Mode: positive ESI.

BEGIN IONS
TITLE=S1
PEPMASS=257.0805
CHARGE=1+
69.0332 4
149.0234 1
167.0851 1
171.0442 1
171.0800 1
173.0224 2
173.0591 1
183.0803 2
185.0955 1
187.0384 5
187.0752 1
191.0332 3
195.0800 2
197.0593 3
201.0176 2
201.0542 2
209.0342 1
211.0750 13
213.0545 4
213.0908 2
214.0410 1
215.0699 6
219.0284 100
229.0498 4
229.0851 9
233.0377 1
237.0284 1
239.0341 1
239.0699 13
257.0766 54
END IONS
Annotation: Best ion formula, uncertain: C15H13O4+. It comes off at 5.9 min.

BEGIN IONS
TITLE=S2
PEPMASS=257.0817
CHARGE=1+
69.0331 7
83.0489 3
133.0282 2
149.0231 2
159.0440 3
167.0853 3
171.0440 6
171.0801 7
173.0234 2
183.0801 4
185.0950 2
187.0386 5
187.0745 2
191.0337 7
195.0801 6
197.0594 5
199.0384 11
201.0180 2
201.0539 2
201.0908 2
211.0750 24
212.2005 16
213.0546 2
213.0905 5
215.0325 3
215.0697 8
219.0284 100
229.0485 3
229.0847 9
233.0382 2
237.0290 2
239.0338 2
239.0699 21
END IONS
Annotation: Ion formula C15H13O4+; adduct and structure open. It comes off at 6.2 min.

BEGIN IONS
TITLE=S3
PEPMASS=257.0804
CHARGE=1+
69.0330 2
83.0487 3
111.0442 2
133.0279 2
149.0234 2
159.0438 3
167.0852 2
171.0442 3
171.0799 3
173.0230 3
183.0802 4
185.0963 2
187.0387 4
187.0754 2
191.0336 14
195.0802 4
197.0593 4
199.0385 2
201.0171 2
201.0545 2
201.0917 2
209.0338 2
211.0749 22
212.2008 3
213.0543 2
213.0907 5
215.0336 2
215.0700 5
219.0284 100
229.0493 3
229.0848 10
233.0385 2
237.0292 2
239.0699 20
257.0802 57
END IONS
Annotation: Ion formula C15H13O4+; adduct and structure open. It comes off at 6.2 min.

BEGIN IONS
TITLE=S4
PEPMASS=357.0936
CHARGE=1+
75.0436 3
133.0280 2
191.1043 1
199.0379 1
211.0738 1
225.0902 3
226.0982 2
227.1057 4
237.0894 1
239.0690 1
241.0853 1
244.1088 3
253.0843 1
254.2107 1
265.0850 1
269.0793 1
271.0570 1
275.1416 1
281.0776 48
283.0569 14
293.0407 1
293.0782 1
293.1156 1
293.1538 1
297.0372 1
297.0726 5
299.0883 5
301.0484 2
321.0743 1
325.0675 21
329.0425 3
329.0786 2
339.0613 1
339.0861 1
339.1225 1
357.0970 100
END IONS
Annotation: Precursor loses CH4O to 325.0675, C2H4O2 to 297.0726. Candidate ion formulas, none certain: C17H18NaO7+, score 0.56. Top candidate: [M+Na]+ of C17H18O7. If C17H18NaO7+: fragment formulas: 325.0675 C16H14NaO6+, 299.0883 C15H16NaO5+, 297.0726 C15H14NaO5+, 283.0569 C14H12NaO5+, 281.0776 C15H14NaO4+, 227.1057 C15H15O2+, 225.0902 C15H13O2+, 75.0436 C3H7O2+. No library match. It comes off at 6.3 min.

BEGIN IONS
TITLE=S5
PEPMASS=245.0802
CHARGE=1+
83.0487 20 C5H7O+
133.0281 22 C8H5O2+
151.0386 2
161.0230 47 C9H5O3+ loss of C5H8O
162.0263 2
163.0385 3
175.0385 2
179.0335 2
189.0178 42
190.0214 2
199.0749 2
203.0699 5 C12H11O3+ loss of C2H2O
207.0283 100
208.0317 4
227.0697 2
245.0801 73 C14H13O4+ (precursor)
END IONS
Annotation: Ion C14H13O4+, likely [M+H]+ of C14H12O4; structure open. Class: Coumarins and derivatives. Confidence 0.99. It comes off at 6.6 min.
Ranked candidates for C14H12O4 [M+H]+: CC1(C)CC(=O)c2c(ccc3ccc(=O)oc23)O1 (in silico): 0.12; Graveolone, CC1(C)CC(=O)c2cc3ccc(=O)oc3cc2O1: 0.06; 2,2-dimethyl-3H-pyrano[2,3-f]chromene-4,8-dione, CC1(C)CC(=O)c2ccc3oc(=O)ccc3c2O1: 0.04; none of these: 0.78

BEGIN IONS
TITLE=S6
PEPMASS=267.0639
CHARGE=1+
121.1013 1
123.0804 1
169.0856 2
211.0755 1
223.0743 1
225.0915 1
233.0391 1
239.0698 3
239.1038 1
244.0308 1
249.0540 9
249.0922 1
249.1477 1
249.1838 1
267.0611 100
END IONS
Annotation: Precursor loses H2O to 249.0540, CO to 239.0698. Candidate ion formulas, none certain: C16H11O4+, score 0.91. If C16H11O4+: assigned ions: 249.0540 C16H9O3+, 239.0698 C15H11O3+, 223.0743 C15H11O2+, 211.0755 C14H11O2+. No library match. It comes off at 6.6 min.

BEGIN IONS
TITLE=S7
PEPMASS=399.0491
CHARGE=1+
149.0213 1
187.0369 1
197.0760 1
211.0753 3
212.0807 1
223.0738 1
239.0671 1
241.0474 1
251.0334 2
251.0688 1
266.0527 1
293.0794 1
299.0682 1
311.0677 1
313.0679 1
315.0638 1
325.0836 1
327.0651 8 C21H11O4+ loss of C2O3
337.0490 18
341.1005 1
343.0591 2
353.0421 2
353.0788 3
355.0593 82
357.0730 2
371.0537 4
371.0906 2
381.0383 74
381.0714 4
383.9981 2
385.0011 1
399.0492 100 C23H11O7+ (precursor)
END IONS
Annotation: Best ion formula, uncertain: C23H11O7+. Confidence 0.64. It comes off at 6.8 min.

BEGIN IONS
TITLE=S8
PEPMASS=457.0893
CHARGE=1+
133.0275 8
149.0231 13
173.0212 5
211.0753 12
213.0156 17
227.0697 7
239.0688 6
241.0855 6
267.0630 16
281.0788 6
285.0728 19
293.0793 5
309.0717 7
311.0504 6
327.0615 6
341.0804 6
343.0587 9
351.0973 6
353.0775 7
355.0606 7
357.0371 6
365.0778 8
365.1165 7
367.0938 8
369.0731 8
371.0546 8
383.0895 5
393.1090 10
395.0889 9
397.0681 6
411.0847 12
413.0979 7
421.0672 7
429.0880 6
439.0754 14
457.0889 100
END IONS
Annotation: Precursor loses 2 H2O to 421.0672, CO2 to 413.0979, CH2O2 to 411.0847, C2H4O2 to 397.0681. No formula scored well. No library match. It comes off at 6.9 min.

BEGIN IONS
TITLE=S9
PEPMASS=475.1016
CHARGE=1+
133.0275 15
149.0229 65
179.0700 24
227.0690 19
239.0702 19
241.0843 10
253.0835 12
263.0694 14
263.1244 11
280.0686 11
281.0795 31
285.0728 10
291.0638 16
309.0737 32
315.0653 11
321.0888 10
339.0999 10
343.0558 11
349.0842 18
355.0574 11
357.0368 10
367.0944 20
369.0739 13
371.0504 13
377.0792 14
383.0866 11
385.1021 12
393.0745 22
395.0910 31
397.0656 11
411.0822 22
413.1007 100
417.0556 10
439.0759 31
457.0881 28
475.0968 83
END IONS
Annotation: Candidate ion formulas, none certain: C18H23N2O11S+, score 0.12. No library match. It comes off at 7.0 min.

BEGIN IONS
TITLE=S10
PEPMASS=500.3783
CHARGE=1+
57.0338 3
59.0494 60 C3H7O+
99.0797 4 C6H11O+
101.0952 4
107.8459 2
115.0748 9 C6H11O2+
117.0906 100 C6H13O2+
118.9132 2
135.1009 4
173.1549 1
175.1326 29 C9H19O3+
185.1184 2
199.1325 23 C11H19O3+
209.8124 2
210.1104 2
213.1474 2
227.8581 1
233.1738 8 C12H25O4+
239.0685 2
251.1852 2
262.9971 2
342.0474 2
END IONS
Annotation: [M+NH4]+ of C24H50O9, probably PPG (8), CC(O)COC(C)COC(C)COC(C)COC(C)COC(C)COC(C)COC(C)CO. Class: Organooxygen compounds. Confidence 0.70. It comes off at 7.2 min.
Ranked candidates for C24H50O9 [M+NH4]+: PPG (8), CC(O)COC(C)COC(C)COC(C)COC(C)COC(C)COC(C)COC(C)CO: 0.70; CC(O)COC(C)COC(C)COC(C)COCC(C)OCC(C)OCC(C)OCC(C)O: 0.06; none of these: 0.24

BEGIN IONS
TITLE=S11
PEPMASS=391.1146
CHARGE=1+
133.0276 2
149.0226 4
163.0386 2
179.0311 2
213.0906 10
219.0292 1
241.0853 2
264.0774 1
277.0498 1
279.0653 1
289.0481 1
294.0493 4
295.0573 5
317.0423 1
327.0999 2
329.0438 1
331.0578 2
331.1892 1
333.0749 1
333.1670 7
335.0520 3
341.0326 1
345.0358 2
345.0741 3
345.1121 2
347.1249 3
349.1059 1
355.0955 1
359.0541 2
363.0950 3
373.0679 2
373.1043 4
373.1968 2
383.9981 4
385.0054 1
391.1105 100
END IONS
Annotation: Precursor loses H2O to 373.1043, CO2 to 347.1249, C4H8 to 335.0520. No formula scored well. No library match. It comes off at 7.3 min.

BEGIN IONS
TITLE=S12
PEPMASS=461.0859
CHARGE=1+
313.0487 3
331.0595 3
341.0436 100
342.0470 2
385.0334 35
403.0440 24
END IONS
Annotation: Candidate ion formulas, none certain: C25H17O9+, score 0.86. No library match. It comes off at 7.5 min.

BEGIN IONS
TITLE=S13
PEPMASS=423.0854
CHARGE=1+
349.0851 2
351.1000 1
361.0849 14 C25H13O3+ loss of CH2O3
362.0885 2
363.0624 1
377.0798 29 C25H13O4+ loss of CH2O2
378.0830 4
379.0952 3
381.0741 2
390.0496 1
391.1141 1
395.0904 1
405.0746 100
406.0777 13
423.0850 97 C26H15O6+ (precursor)
END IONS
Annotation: Best ion formula, uncertain: C26H15O6+. Confidence 0.67. It comes off at 7.6 min.

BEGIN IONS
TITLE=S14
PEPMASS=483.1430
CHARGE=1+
133.0284 3
149.0232 3
211.0761 2
223.0746 3
241.0856 8 C15H13O3+
249.0913 2
275.1075 2
277.0861 1
277.1225 6
293.1177 1
333.0916 2
337.0870 3
339.0649 2
351.1034 3
353.0838 3
357.0777 2
361.0848 10 C25H13O3+
363.0642 2
363.1020 3
365.0799 100 C24H13O4+
377.1167 4
379.0952 10 C25H15O4+
381.0743 5 C24H13O5+
381.1127 6
387.1010 2
389.0797 22
391.0969 2
395.1282 2
405.1104 9 C27H17O4+ loss of C2H6O3
407.0902 34 C26H15O5+ loss of C3H8O2
423.1215 6 C27H19O5+ loss of C2H4O2
425.0251 2
429.1487 6
447.1608 12
465.1313 2
483.1433 2 C29H23O7+ (precursor)
END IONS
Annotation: Best ion formula, uncertain: C29H23O7+. Confidence 0.79. It comes off at 7.8 min.

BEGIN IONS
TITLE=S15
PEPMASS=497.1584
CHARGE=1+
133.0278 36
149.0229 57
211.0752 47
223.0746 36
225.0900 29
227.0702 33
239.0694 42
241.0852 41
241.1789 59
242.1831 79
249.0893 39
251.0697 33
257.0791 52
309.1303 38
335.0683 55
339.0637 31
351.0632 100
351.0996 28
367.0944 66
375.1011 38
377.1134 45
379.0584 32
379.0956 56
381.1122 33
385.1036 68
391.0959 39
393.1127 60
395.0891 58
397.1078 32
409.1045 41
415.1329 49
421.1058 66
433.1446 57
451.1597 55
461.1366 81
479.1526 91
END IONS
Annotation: Precursor loses 2 H2O to 461.1366, C6H10O4 to 351.0996. No formula scored well. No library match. It comes off at 7.9 min.

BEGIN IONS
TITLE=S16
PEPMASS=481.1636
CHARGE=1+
109.1010 16 C8H13+
133.0275 21 C8H5O2+
149.0232 11 C8H5O3+
213.0543 35 C13H9O3+
223.0767 19
249.0910 14 C17H13O2+
251.1060 35 C17H15O2+
261.0915 11
275.1076 11
277.1222 36 C19H17O2+
291.1360 16 C20H19O2+
315.0650 13 C20H11O4+
339.0652 40
340.0717 12 C22H12O4+•
343.0606 15
351.0999 12 C24H15O3+
368.1067 13
369.0749 11 C23H13O5+
371.0549 25
375.0988 17 C26H15O3+
377.1150 28 C26H17O3+
379.0941 24 C25H15O4+
387.1012 10 C27H15O3+ loss of C3H10O3
393.1059 17
395.1260 44 C26H19O4+ loss of C4H6O2
399.1352 17 C29H19O2+ loss of CH6O4
403.0937 14 C27H15O4+ loss of C3H10O2
405.1129 15
417.1477 23 C29H21O3+ loss of CH2O2 + H2O
421.1037 12
421.1444 12
427.1301 33 C30H19O3+ loss of 3 H2O
435.1610 36
437.1724 15 C29H25O4+ loss of CO2
445.1439 71
463.1542 100 C30H23O5+ loss of H2O
END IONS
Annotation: Ion C30H25O6+, likely [M+H]+ of C30H24O6; structure open. A better scan would help confirm this. Confidence 0.71. It comes off at 8.2 min.

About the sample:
Source given for the study: environmental samples
Mass spectrometer: LTQ Orbitrap Elite
Material: sea spray aerosol on filter
Title: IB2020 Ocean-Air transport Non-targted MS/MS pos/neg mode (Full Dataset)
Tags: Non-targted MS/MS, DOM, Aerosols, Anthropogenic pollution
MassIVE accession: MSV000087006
